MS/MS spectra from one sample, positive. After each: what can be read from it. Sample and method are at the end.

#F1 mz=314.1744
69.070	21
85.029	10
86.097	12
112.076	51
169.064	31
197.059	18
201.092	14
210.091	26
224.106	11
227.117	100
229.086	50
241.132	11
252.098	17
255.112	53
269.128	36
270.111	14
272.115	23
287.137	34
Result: Fragment formulas: 229.086 C14H13O3+, 169.064 C12H9O+, 112.076 C6H10NO+. Ion formula probably C19H24NO3+. Much of the strong signal is not assigned to this ion. It comes off at 1933 s.

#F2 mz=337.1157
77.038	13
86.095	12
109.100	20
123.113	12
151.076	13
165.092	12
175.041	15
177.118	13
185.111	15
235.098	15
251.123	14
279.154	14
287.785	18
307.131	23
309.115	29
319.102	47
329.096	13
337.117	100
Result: Ion formula C17H18N2NaO4+; adduct and structure open. This ion alone may not settle the call. It comes off at 1939 s.

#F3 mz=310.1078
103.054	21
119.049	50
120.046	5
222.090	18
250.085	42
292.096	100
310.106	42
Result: Tentatively O=C(O)CCc1nc(-c2ccc(O)cc2)c(-c2ccccc2)o1 or a related isomer (C18H15NO4, [M+H]+). It comes off at 1945 s.
Possible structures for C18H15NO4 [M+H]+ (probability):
- 33% O=C(O)CCc1nc(-c2ccc(O)cc2)c(-c2ccccc2)o1
- 11% O=C(O)CCc1nc(-c2ccccc2)c(-c2ccc(O)cc2)o1
- 56% not listed

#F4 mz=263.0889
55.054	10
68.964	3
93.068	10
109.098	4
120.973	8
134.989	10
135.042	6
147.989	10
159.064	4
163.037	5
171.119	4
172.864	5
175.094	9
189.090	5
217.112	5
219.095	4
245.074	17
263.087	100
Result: Ion formula C12H16NaO5+; adduct and structure open. This ion alone may not settle the call. It comes off at 1949 s.

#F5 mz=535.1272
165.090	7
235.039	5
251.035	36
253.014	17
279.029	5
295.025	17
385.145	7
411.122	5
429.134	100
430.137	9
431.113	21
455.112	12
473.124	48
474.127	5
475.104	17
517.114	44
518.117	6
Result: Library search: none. Formula: undetermined. Losses from the precursor: H2O to 517.114, C2H4O2 to 475.104. It comes off at 1950 s.

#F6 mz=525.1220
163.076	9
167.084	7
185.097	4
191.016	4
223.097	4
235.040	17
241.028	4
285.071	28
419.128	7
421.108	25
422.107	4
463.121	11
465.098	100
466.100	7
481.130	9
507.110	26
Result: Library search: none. Candidate ion formulas, none certain: C25H19F2N4O7+ (93% of fragment height); C22H20F3N4O8+ (93% of fragment height). Losses from the precursor: H2O to 507.110. It comes off at 1956 s.

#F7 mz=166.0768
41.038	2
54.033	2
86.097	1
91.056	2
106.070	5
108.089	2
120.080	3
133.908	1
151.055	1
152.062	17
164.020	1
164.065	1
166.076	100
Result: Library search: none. Formula: undetermined. Small ions: 151.055 C12H7+, 86.097 C5H12N+. It comes off at 1964 s.

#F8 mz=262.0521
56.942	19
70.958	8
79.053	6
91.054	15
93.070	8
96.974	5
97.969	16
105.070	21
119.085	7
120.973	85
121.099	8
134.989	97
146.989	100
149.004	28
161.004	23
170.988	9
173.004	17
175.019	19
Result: Probably not a sample metabolite as such: iron adduct ion, FeC12H16NO2+. It comes off at 1973 s.

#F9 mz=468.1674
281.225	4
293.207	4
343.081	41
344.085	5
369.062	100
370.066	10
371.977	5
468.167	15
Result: Likely formula C21H27N5O4S ([M+Na]+, ion C21H27N5NaO4S+). It comes off at 1976 s.

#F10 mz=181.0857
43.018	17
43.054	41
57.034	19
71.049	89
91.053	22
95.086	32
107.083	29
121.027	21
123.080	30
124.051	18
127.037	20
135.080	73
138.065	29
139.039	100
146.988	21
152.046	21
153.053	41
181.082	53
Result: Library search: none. Formula: undetermined. Losses from the precursor: C3H6 to 139.039, CH2O2 to 135.080, C3H2O3 to 95.086. Small ions: 139.039 C7H7O3+, 123.080 C8H11O+, 95.086 C7H11+, 71.049 C4H7O+, 43.054 C3H7+. It comes off at 1981 s.

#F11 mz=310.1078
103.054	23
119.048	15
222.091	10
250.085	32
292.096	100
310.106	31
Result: Peaks explained: 292.096 C18H14NO3+, 250.085 C16H12NO2+, 103.054 C8H7+. Tentatively O=C(O)CCc1nc(-c2ccc(O)cc2)c(-c2ccccc2)o1 or a related isomer (C18H15NO4, [M+H]+). It comes off at 1983 s.
Possible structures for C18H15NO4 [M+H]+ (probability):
- 32% O=C(O)CCc1nc(-c2ccc(O)cc2)c(-c2ccccc2)o1
- 11% O=C(O)CCc1nc(-c2ccccc2)c(-c2ccc(O)cc2)o1
- 57% not listed

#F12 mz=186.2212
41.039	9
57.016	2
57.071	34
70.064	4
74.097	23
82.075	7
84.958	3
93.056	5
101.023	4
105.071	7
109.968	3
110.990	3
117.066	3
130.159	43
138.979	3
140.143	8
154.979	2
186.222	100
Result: Ion formula probably C12H28N+. This spectrum alone may not be enough to confirm it. It comes off at 1987 s.

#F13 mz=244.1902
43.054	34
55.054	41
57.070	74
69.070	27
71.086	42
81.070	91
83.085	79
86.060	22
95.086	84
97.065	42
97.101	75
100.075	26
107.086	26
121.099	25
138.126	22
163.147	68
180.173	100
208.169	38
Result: Likely formula C13H25NO3 ([M+H]+, ion C13H26NO3+). It comes off at 1993 s.
Possible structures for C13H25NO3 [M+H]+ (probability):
- 17% 13-amino-13-oxotridecanoic acid, NC(=O)CCCCCCCCCCCC(=O)O (in silico)
- 83% not listed

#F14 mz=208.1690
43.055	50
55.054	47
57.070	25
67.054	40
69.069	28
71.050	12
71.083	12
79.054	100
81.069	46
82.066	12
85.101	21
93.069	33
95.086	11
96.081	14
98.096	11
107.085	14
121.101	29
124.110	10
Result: Ion formula probably C13H22NO+. This ion alone may not settle the call. It comes off at 1993 s.

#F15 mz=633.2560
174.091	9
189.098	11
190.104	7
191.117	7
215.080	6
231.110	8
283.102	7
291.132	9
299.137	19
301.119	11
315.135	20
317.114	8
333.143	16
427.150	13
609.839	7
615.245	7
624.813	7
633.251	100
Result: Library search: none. Candidate ion formulas, none certain: C33H37N4O9+ (83% of fragment height). Losses from the precursor: H2O to 615.245. It comes off at 2001 s.

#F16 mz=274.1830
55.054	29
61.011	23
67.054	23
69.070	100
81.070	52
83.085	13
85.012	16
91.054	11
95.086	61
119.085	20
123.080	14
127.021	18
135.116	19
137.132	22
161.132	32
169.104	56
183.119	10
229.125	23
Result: Ion formula probably C14H28NO2S+. It comes off at 2005 s.

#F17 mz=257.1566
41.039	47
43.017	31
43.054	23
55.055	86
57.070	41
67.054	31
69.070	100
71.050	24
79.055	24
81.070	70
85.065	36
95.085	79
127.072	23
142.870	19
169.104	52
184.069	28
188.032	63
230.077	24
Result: Ion formula probably C14H25O2S+. A better scan would help confirm this. It comes off at 2009 s.

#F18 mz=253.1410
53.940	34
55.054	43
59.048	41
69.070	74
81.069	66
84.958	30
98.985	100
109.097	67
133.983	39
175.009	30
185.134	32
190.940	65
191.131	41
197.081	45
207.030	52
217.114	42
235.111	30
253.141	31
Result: Fragments: 81.069 C6H9+, 69.070 C5H9+, 59.048 C3H7O+, 55.054 C4H7+. Ion formula probably C12H22NaO4+. Much of the strong signal is not assigned to this ion. It comes off at 2014 s.

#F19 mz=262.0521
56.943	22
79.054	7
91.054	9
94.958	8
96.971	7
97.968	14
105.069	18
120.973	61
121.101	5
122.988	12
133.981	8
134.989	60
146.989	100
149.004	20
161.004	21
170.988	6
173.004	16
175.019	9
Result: Probably not a sample metabolite as such: iron adduct ion, FeC12H16NO2+. It comes off at 2016 s.

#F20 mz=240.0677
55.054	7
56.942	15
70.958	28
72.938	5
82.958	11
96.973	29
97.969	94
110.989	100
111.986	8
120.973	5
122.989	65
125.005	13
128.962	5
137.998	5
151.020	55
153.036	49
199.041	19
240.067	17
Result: Probably not a sample metabolite as such: iron adduct ion, FeC10H18NO2+. It comes off at 2029 s.

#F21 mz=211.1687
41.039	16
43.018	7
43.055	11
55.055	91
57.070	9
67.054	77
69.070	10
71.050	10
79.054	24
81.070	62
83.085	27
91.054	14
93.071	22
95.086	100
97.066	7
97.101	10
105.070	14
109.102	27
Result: Fragment formulas: 109.102 C8H13+, 95.086 C7H11+, 83.085 C6H11+, 81.070 C6H9+, 67.054 C5H7+, 55.055 C4H7+. Likely the lipid FA 13:1;O (C13H24O3, [M+H-H2O]+). It comes off at 2032 s.

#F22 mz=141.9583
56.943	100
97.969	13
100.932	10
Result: Reads as inorganic or metal-containing ion. It comes off at 2034 s.

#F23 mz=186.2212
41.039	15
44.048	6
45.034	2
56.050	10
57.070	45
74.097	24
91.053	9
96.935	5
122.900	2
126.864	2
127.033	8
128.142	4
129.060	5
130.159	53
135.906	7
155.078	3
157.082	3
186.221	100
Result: Ion formula probably C12H28N+. This spectrum alone may not be enough to confirm it. It comes off at 2036 s.

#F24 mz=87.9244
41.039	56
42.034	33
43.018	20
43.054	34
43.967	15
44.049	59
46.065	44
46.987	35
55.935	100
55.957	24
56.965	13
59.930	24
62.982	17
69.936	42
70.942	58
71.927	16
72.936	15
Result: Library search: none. Formula: undetermined. Losses from the precursor: CO to 59.930. It comes off at 2038 s.

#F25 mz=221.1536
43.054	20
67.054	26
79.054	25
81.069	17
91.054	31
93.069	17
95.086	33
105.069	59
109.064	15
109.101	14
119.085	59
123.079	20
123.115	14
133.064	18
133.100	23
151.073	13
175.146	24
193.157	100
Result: Ion formula C14H21O2+; adduct and structure open. It comes off at 2045 s.

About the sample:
Sample origin: Homo sapiens
Instrument: 6545 Q-TOF LC/MS
Data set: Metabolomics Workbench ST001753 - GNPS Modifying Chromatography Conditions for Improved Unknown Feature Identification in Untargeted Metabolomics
Tags: GNPS
Accession: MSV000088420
